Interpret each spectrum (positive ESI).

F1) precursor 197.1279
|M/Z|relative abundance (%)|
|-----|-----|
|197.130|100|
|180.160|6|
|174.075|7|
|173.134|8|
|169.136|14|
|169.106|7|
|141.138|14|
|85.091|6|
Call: Best ion formula, uncertain: C10H17N2O2+. tR 7.1 min.

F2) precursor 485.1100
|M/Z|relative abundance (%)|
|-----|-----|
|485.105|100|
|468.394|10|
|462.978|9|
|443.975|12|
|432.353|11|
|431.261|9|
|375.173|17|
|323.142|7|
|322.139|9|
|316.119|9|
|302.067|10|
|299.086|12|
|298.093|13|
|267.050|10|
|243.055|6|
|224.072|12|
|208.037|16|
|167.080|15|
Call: Best ion formula, uncertain: C23H21F3N2NaO3S+. Another ion of the same compound would help confirm this. Estimated probability 0.86. tR 7.1 min.

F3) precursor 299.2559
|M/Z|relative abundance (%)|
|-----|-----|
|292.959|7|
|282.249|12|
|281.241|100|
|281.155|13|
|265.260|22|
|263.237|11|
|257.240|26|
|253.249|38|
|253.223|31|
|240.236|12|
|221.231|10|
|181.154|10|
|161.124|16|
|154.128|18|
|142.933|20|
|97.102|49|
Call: Best ion formula, uncertain: C18H35O3+. This scan alone may not settle the call. tR 7.1 min.

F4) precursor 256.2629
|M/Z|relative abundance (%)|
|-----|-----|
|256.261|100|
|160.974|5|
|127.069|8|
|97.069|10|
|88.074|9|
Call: Best ion formula, uncertain: C16H34NO+. tR 7.1 min.

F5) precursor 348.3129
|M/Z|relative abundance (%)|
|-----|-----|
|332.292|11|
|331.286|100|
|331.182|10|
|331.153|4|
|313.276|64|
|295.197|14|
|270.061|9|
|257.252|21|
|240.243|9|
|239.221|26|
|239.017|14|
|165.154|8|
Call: Tentatively the lipid MG 16:0 (C19H38O4, [M+NH4]+). This scan alone may not settle the call. Estimated probability 0.60. tR 7.2 min.
Peak formulas, by exact mass: m/z 331.286 C19H39O4+ | m/z 313.276 C19H37O3+

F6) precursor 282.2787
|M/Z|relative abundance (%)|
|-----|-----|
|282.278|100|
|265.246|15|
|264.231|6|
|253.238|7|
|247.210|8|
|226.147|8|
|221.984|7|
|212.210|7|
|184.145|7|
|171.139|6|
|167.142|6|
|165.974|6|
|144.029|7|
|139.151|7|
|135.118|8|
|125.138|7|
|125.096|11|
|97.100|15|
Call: Best ion formula, uncertain: C18H36NO+. tR 7.3 min.

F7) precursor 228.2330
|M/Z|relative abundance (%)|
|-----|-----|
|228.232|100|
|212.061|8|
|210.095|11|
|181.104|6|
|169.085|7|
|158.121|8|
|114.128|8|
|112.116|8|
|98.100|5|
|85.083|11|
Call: Best ion formula, uncertain: C14H30NO+. This scan alone may not settle the call. tR 7.3 min.

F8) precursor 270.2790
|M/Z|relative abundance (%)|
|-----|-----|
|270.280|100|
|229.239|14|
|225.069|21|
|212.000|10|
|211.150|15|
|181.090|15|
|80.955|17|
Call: Best ion formula, uncertain: C17H36NO+. This scan alone may not settle the call. tR 7.4 min.

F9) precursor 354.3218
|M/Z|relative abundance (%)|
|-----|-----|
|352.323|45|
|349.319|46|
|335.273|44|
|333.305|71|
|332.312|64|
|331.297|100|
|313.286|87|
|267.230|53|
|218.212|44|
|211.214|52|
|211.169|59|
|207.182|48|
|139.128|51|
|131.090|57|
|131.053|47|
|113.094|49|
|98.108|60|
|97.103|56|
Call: Low-mass fragments fit 97.103 C7H13+. No confident formula. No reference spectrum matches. tR 7.4 min.

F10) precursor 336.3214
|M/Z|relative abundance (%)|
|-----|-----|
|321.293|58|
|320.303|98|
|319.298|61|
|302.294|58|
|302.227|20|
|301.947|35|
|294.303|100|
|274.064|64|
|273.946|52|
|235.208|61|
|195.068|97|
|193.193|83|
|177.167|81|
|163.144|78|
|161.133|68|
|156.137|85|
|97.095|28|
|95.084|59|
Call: Best ion formula, uncertain: C22H42NO+. Another ion of the same compound would help confirm this. tR 7.4 min.

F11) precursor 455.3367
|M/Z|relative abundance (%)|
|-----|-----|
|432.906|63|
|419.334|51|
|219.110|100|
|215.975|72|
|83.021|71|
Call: Best ion formula, uncertain: C24H48NaO6+. Another ion of the same compound would help confirm this. tR 7.5 min.

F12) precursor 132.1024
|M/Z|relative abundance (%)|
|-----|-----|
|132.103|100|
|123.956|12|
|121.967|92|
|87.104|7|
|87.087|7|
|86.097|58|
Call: Composition C6H14NO2+; not identified further. This scan alone may not settle the call. tR 7.5 min.

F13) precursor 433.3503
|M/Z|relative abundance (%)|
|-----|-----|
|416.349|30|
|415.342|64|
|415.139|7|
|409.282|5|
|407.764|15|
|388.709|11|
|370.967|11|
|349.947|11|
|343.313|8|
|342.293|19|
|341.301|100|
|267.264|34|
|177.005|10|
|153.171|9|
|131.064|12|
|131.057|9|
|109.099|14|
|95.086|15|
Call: Ion C24H49O6+, likely [M+H]+ of C24H48O6; structure open. This scan alone may not settle the call. Estimated probability 0.71. tR 7.5 min.
Peak formulas, by exact mass: m/z 415.342 C24H47O5+ | m/z 341.301 C21H41O3+ | m/z 109.099 C8H13+ | m/z 95.086 C7H11+
Ranked candidates for C24H48O6 [M+H]+: 3-(2,3-Dihydroxypropoxy)-2-hydroxypropyl stearate, CCCCCCCCCCCCCCCCCC(=O)OCC(O)COCC(O)CO: 0.31 | CC(C)CCCCCCCCCCCCCCC(=O)OCC(O)COCC(O)CO: 0.06 | [2-(2,3-dihydroxypropoxy)-3-hydroxypropyl] octadecanoate, CCCCCCCCCCCCCCCCCC(=O)OCC(CO)OCC(O)CO: 0.06 | not listed: 0.57

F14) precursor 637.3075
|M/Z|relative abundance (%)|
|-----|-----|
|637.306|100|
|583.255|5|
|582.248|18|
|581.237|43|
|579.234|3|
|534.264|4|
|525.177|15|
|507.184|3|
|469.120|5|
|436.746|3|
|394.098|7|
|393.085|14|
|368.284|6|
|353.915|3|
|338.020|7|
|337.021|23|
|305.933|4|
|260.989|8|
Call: No confident formula. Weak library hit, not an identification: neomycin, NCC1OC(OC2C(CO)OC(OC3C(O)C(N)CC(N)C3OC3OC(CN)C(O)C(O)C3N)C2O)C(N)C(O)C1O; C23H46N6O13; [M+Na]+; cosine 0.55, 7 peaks. tR 7.5 min.

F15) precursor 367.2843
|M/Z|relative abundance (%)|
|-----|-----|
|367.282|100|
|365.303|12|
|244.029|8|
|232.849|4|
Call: Best ion formula, uncertain: C20H40NaO4+. Another ion of the same compound would help confirm this. tR 7.5 min.

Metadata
Mass spectrometer: maXis
Run type: blank
Dataset: Staphylococcus healthy skin isolates
MassIVE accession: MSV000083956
